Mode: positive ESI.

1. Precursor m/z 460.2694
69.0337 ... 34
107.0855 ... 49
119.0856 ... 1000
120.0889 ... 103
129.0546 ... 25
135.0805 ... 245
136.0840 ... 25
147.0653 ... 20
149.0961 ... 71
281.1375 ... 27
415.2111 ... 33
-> By mass alone: 119.0856 C9H11+. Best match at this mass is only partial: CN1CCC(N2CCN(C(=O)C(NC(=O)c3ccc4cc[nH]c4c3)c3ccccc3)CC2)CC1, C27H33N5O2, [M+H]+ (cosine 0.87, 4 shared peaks). RT = 294 s

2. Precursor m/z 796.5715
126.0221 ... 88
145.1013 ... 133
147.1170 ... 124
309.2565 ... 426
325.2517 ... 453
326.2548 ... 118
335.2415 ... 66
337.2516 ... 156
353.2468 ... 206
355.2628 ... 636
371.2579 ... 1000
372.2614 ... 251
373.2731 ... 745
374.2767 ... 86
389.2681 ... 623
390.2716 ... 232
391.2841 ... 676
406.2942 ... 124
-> Ion formula probably C48H78NO8+. RT = 295 s.
Peak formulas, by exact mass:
  145.1013 C11H13+
  147.1170 C11H15+
  309.2565 C23H33+
  325.2517 C23H33O+
  335.2415 C17H35O6+
  337.2516 C24H33O+
  353.2468 C24H33O2+
  355.2628 C24H35O2+
  371.2579 C24H35O3+
  373.2731 C24H37O3+
  389.2681 C24H37O4+
  391.2841 C24H39O4+
  406.2942 C24H40NO4+
Ranked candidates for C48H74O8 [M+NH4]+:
  CC(CCC(=O)O)C1CCC2C3CCC4CC(OC(=O)CCC(C)C5CCC6C7C(O)CC8CC(O)CCC8(C)C7CC(=O)C56C)CCC4(C)C3CC(=O)C12C (in silico) 13%
  something else 87%

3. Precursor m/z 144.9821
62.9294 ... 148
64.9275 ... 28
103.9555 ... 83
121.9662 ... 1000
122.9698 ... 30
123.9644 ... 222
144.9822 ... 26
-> Likely inorganic or metal-containing ion. RT = 296 s

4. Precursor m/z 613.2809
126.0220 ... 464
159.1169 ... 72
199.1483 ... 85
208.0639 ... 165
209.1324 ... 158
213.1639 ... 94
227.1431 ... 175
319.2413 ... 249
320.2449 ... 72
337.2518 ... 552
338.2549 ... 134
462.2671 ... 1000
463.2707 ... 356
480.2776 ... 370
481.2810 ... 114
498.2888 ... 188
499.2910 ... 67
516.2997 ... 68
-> [M+NH4]+ of C26H45NO10S2; a weak lead is 3-Sulfocholyltaurine, CC(CCC(=O)NCCS(=O)(=O)O)C1CCC2C3C(O)CC4CC(OS(=O)(=O)O)CCC4(C)C3CC(O)C12C or something close to it. Class: Steroids and steroid derivatives. RT = 296 s.
Peak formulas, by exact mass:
  126.0220 C2H8NO3S+
  159.1169 C12H15+
  199.1483 C15H19+
  208.0639 C7H14NO4S+
  213.1639 C16H21+
  227.1431 C16H19O+
  462.2671 C22H40NO9+
  480.2776 C22H42NO10+
  498.2888 C23H48NO6S2+
  516.2997 C26H46NO7S+ (H3NO3S lost)
Ranked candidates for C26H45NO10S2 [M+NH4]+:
  3-Sulfocholyltaurine, CC(CCC(=O)NCCS(=O)(=O)O)C1CCC2C3C(O)CC4CC(OS(=O)(=O)O)CCC4(C)C3CC(O)C12C 28%
  CC(CCC(=O)NCCS(=O)(=O)O)C1CCC2C3C(OS(=O)(=O)O)CC4CC(O)CCC4(C)C3CC(O)C12C 14%
  CC(CCC(=O)NCCS(=O)(=O)O)C1CCC2C3C(O)CC4CC(O)CCC4(C)C3CC(OS(=O)(=O)O)C12C (in silico) 3%
  something else 55%

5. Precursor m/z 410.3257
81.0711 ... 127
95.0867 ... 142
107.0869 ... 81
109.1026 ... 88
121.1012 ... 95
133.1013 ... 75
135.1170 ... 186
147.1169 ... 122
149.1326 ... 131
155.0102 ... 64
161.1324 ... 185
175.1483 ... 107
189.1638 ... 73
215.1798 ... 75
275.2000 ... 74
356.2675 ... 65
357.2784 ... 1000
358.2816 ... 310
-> Likely Deoxycholic acid, CC(CCC(=O)O)C1CCC2C3CCC4CC(O)CCC4(C)C3CC(O)C12C or a close isomer (C24H40O4, [M+NH4]+). Class: Steroids and steroid derivatives. RT = 296 s.
Peak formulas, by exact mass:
  81.0711 C6H9+
  95.0867 C7H11+
  121.1012 C9H13+
  133.1013 C10H13+
  135.1170 C10H15+
  147.1169 C11H15+
  149.1326 C11H17+
  161.1324 C12H17+
  175.1483 C13H19+
  189.1638 C14H21+
  215.1798 C16H23+
  357.2784 C24H37O2+ (2 H2O + NH3 lost)
Ranked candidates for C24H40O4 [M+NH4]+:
  Deoxycholic acid, CC(CCC(=O)O)C1CCC2C3CCC4CC(O)CCC4(C)C3CC(O)C12C 40%
  Hyodeoxycholic acid, CC(CCC(=O)O)C1CCC2C3CC(O)C4CC(O)CCC4(C)C3CCC12C 8%
  ChenoDeoxyCholic acid, CC(CCC(=O)O)C1CCC2C3C(O)CC4CC(O)CCC4(C)C3CCC12C 8%
  CC(CCC(=O)O)C1CCC2C3CCC4CC(O)CCC4(C)C3C(O)CC12C 4%
  11beta,12beta-Dihydroxy-5beta-cholan-24-oic Acid, CC(CCC(=O)O)C1CCC2C3CCC4CCCCC4(C)C3C(O)C(O)C12C 4%
  something else 36%

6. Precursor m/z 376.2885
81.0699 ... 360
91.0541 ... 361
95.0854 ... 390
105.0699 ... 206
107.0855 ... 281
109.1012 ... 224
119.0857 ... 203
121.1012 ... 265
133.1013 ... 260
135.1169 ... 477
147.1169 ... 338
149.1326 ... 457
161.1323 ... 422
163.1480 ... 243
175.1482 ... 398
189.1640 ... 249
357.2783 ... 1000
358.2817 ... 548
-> By mass alone: 163.1480 C12H19+, 161.1323 C12H17+, 149.1326 C11H17+, 147.1169 C11H15+, 135.1169 C10H15+, 133.1013 C10H13+, 121.1012 C9H13+, 119.0857 C9H11+, 109.1012 C8H13+, 107.0855 C8H11+, 105.0699 C8H9+, 95.0854 C7H11+, 91.0541 C7H7+, 81.0699 C6H9+. Commonly read as 91.0541 (benzyl or tropylium), though other structures fit. RT = 297 s

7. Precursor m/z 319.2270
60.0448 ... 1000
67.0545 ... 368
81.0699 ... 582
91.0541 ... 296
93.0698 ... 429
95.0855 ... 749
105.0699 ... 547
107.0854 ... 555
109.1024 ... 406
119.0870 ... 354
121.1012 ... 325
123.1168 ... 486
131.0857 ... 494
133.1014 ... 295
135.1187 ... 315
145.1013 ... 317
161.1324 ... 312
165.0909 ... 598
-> The ion is C20H31O3+. RT = 297 s.
Peak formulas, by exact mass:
  67.0545 C5H7+
  81.0699 C6H9+
  91.0541 C7H7+
  93.0698 C7H9+
  95.0855 C7H11+
  105.0699 C8H9+
  107.0854 C8H11+
  121.1012 C9H13+
  123.1168 C9H15+
  131.0857 C10H11+
  133.1014 C10H13+
  145.1013 C11H13+
  161.1324 C12H17+
  165.0909 C10H13O2+
Ranked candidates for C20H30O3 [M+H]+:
  Steviol, C=C1CC23CCC4C(C)(C(=O)O)CCCC4(C)C2CCC1(O)C3 30%
  Pseudolaric acid D, CC1(CO)CCCC2(C)C1CCC13C=C(C(=O)O)C(CCC12)C3 4%
  CC1(C)CCCC2(C)C1CCC13C4OCC1C(CCC23)C(=O)O4 3%
  something else 63%

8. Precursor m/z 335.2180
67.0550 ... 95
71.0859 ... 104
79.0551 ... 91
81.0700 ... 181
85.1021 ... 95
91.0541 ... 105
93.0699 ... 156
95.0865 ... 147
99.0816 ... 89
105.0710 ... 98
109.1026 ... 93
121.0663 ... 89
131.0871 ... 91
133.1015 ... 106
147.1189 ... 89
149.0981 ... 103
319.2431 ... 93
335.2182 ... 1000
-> Ion formula probably C18H32NaO4+. This scan alone may not settle the call. RT = 298 s

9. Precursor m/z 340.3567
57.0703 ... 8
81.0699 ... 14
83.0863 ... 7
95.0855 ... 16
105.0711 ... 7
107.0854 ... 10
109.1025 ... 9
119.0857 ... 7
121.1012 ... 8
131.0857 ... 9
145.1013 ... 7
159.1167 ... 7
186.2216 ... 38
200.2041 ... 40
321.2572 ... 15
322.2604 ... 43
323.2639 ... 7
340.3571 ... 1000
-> The ion is C22H46NO+. RT = 298 s

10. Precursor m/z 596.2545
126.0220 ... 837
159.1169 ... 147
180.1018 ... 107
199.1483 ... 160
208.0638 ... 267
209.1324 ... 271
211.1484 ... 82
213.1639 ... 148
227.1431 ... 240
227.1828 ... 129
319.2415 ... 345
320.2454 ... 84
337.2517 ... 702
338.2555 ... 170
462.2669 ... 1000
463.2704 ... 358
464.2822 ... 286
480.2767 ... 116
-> [M+H]+ of C26H45NO10S2; a weak lead is 3-Sulfocholyltaurine, CC(CCC(=O)NCCS(=O)(=O)O)C1CCC2C3C(O)CC4CC(OS(=O)(=O)O)CCC4(C)C3CC(O)C12C or something close to it. Class: Steroids and steroid derivatives. RT = 299 s.
Peak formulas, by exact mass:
  126.0220 C2H8NO3S+
  159.1169 C12H15+
  180.1018 C10H14NO2+
  199.1483 C15H19+
  208.0638 C7H14NO4S+
  209.1324 C16H17+
  211.1484 C16H19+
  213.1639 C16H21+
  227.1431 C16H19O+
  227.1828 C14H27S+
  319.2415 C24H31+
  337.2517 C24H33O+
  462.2669 C22H40NO9+
  464.2822 C22H42NO9+
Ranked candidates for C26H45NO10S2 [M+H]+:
  3-Sulfocholyltaurine, CC(CCC(=O)NCCS(=O)(=O)O)C1CCC2C3C(O)CC4CC(OS(=O)(=O)O)CCC4(C)C3CC(O)C12C 40%
  CC(CCC(=O)NCCS(=O)(=O)O)C1CCC2C3C(OS(=O)(=O)O)CC4CC(O)CCC4(C)C3CC(O)C12C 13%
  CC(CCC(=O)NCCS(=O)(=O)O)C1CCC2C3C(OS(=O)(=O)O)C(O)C4CC(O)CCC4(C)C3CCC12C 6%
  something else 41%

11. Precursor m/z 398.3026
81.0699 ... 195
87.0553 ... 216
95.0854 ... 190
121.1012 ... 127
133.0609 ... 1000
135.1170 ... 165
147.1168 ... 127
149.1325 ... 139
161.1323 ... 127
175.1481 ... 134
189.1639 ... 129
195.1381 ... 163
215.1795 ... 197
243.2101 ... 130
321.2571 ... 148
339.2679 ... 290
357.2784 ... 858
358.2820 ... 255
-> Ion formula probably C26H40NO2+. RT = 301 s.
Peak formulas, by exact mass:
  81.0699 C6H9+
  95.0854 C7H11+
  121.1012 C9H13+
  135.1170 C10H15+
  147.1168 C11H15+
  149.1325 C11H17+
  161.1323 C12H17+
  175.1481 C13H19+
  189.1639 C14H21+
  195.1381 C12H19O2+
  215.1795 C16H23+
  243.2101 C18H27+
  321.2571 C24H33+ (C2H7NO2 lost)
  339.2679 C24H35O+ (C2H5NO lost)
  357.2784 C24H37O2+ (C2H3N lost)
Ranked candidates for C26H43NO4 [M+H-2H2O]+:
  CC(=O)NC1CC2CC(O)CCC2(C)C2CCC3(C)C(C(C)CCC(=O)O)CCC3C12 10%
  CC(=O)NC1CCC2(C)C(C1)CC(O)C1C2CCC2(C)C(C(C)CCC(=O)O)CCC12 (in silico) 7%
  something else 83%

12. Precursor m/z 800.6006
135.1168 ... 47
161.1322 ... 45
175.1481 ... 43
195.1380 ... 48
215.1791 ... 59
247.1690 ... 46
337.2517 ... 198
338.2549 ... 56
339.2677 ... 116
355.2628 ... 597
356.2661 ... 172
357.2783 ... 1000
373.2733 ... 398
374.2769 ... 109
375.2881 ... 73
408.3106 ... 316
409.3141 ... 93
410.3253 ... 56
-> Ion formula probably C48H82NO8+. Another ion of the same compound would help confirm this. RT = 302 s.
Peak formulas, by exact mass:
  135.1168 C10H15+
  161.1322 C12H17+
  175.1481 C13H19+
  195.1380 C12H19O2+
  215.1791 C16H23+
  247.1690 C16H23O2+
  337.2517 C24H33O+
  339.2677 C24H35O+
  355.2628 C24H35O2+
  357.2783 C24H37O2+
  373.2733 C24H37O3+
  375.2881 C24H39O3+
  408.3106 C24H42NO4+
  410.3253 C24H44NO4+

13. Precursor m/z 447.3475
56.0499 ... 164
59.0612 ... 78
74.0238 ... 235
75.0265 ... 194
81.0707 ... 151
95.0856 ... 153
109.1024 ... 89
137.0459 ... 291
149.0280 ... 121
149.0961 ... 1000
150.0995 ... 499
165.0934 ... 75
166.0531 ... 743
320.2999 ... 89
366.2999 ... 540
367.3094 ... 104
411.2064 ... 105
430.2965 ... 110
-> The ion is C28H47O4+. This scan alone may not settle the call. Much of the strong signal is not assigned to this ion. RT = 302 s

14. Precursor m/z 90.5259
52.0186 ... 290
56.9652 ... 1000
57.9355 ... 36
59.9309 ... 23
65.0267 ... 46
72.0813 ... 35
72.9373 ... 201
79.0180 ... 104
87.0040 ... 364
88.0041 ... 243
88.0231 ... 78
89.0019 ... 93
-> Unknown. RT = 303 s

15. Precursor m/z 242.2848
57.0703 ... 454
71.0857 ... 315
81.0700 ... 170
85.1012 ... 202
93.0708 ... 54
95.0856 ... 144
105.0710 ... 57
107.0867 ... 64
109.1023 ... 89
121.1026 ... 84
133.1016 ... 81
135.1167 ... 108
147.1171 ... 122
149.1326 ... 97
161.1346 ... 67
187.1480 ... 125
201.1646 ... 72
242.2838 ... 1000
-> The ion is C16H36N+. This scan alone may not settle the call. RT = 304 s

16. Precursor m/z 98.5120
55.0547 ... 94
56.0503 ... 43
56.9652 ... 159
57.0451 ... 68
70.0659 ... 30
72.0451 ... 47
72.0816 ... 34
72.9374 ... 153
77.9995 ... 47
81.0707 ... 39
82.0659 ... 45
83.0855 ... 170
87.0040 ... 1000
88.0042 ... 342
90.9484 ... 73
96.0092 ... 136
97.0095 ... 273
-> Unknown. RT = 304 s

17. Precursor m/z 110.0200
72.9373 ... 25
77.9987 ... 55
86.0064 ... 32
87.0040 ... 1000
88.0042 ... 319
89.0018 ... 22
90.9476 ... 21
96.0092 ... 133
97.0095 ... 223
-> Reads as magnesium adduct ion (MgC2H4N3O+). This scan alone may not settle the call. RT = 306 s

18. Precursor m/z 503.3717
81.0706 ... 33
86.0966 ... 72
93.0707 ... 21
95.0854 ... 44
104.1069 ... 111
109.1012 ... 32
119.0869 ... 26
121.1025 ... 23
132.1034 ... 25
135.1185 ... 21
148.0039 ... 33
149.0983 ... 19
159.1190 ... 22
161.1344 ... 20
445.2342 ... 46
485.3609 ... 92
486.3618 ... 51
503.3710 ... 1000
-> Losses from the precursor: H2O to 485.3609. By mass alone: 109.1012 C8H13+, 104.1069 C5H14NO+, 95.0854 C7H11+, 93.0707 C7H9+, 86.0966 C5H12N+, 81.0706 C6H9+. Commonly read as 104.1069 (choline), 86.0966 (leucine or isoleucine immonium), though other structures fit. RT = 306 s

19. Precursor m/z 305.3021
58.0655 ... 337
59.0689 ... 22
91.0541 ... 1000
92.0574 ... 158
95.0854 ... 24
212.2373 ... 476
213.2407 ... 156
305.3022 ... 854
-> Likely Benzododecinium, CCCCCCCCCCCC[N+](C)(C)Cc1ccccc1 or a close isomer (C21H38N, [M]+). What was isolated is the M+1 isotope of that ion. RT = 306 s

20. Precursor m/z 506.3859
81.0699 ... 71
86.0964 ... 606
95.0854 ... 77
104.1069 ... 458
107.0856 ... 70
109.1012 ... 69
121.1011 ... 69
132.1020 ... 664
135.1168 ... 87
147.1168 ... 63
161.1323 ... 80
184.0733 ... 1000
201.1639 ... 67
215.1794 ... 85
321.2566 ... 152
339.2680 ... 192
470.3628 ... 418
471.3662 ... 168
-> Losses from the precursor: 2 H2O to 470.3628. By mass alone: 161.1323 C12H17+, 147.1168 C11H15+, 135.1168 C10H15+, 121.1011 C9H13+, 109.1012 C8H13+, 107.0856 C8H11+, 104.1069 C5H14NO+, 95.0854 C7H11+, 86.0964 C5H12N+, 81.0699 C6H9+. Commonly read as 104.1069 (choline), though other structures fit. RT = 307 s

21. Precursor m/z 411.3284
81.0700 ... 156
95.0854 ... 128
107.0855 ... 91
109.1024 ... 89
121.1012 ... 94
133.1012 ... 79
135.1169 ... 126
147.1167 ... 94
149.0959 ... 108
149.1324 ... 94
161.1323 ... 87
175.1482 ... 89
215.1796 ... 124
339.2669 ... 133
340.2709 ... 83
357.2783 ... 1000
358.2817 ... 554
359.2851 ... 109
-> C24H44NO4+; most likely C24H40O4 as [M+NH4]+. No structure assigned. Class: Steroids and steroid derivatives. What was isolated is the M+1 isotope of that ion. RT = 307 s

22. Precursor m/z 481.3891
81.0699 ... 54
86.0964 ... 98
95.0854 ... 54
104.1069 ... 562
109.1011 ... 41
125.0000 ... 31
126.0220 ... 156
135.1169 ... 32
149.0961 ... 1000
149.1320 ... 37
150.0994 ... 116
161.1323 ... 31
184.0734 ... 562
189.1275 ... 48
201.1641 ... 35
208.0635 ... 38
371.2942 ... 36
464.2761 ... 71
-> By mass alone: 104.1069 C5H14NO+, 95.0854 C7H11+, 86.0964 C5H12N+, 81.0699 C6H9+. Commonly read as 104.1069 (choline), though other structures fit. RT = 307 s

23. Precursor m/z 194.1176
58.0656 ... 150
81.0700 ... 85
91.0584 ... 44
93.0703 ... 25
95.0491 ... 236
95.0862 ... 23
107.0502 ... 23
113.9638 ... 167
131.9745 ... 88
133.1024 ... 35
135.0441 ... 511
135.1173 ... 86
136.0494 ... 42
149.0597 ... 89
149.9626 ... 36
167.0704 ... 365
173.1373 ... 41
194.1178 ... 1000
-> C11H16NO2+; most likely C11H15NO2 as [M+H]+. No structure assigned. RT = 310 s.
Peak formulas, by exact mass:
  58.0656 C3H8N+
  81.0700 C6H9+
  93.0703 C7H9+
  95.0491 C6H7O+ (C5H9NO lost)
  95.0862 C7H11+ (C4H5NO2 lost)
  107.0502 C7H7O+ (C4H9NO lost)
  133.1024 C10H13+ (CH3NO2 lost)
  135.0441 C8H7O2+ (C3H9N lost)
  135.1173 C10H15+ (CHNO2 lost)
  149.0597 C9H9O2+ (C2H7N lost)
  194.1178 C11H16NO2+ precursor

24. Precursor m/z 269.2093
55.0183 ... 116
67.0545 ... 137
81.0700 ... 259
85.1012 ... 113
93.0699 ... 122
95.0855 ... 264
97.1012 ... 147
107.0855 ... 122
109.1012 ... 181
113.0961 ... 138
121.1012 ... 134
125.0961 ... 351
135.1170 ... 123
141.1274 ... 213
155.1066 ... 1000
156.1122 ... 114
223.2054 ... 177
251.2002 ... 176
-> A weak lead: FA 16:2;O, C16H28O3, [M+H]+. RT = 311 s.
Peak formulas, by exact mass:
  55.0183 C3H3O+
  67.0545 C5H7+
  81.0700 C6H9+
  85.1012 C6H13+
  93.0699 C7H9+
  95.0855 C7H11+
  97.1012 C7H13+
  107.0855 C8H11+
  109.1012 C8H13+
  113.0961 C7H13O+
  121.1012 C9H13+
  125.0961 C8H13O+
  135.1170 C10H15+
  141.1274 C9H17O+
  155.1066 C9H15O2+
  223.2054 C15H27O+ (CH2O2 lost)
  251.2002 C16H27O2+ (H2O lost)

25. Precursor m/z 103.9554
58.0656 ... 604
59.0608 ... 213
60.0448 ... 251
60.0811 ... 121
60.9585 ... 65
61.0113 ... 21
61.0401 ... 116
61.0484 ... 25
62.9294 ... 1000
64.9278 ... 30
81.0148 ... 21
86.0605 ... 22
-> Unassigned. RT = 313 s

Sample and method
Organism: Mus musculus
Acquired on: Q-Exactive
Preparation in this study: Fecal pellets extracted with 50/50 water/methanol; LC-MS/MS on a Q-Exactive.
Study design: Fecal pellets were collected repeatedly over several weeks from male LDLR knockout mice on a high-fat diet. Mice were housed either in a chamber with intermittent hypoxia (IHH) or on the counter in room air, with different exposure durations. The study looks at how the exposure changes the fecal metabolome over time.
Run details: medium: high-fat diet; extract: 50/50 water/methanol; time: collection 5; cage: 3; material: feces; treatment: room air control; latitude and longitude as deposited: 32.84 N, 117.26 W; setting: On counter; dose: 8 weeks; genotype: LDLR knockout
Study: Mouse Fecal Metabolites
